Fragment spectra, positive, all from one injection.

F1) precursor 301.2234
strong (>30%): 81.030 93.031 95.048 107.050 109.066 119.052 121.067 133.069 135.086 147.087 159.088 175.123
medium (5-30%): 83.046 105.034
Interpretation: No formula scored well. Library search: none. Observed at 4.1 min.

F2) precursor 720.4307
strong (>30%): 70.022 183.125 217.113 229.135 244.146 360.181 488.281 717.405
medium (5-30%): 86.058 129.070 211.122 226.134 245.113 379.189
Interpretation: No formula scored well. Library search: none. Observed at 3.6 min.

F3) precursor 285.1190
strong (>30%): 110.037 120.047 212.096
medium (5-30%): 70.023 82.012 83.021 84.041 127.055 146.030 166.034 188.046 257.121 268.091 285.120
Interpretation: No formula scored well. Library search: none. Observed at 0.8 min.

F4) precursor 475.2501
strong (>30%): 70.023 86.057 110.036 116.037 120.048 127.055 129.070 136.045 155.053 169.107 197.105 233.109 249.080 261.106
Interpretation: By mass alone: 127.055 C10H7+. No formula scored well. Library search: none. Observed at 2.5 min.

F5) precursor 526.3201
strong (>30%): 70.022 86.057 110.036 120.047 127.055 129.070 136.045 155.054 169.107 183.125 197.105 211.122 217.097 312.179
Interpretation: By mass alone: 127.055 C10H7+. No formula scored well. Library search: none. Observed at 2.6 min.

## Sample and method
Organism: Paenibacillus
Instrument: impact HD
Run details: time: 96 h; medium: Nutrient Broth; material: bacterial culture extract
Study: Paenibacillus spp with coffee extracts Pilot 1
Keywords: Paenibacillus, Coffee
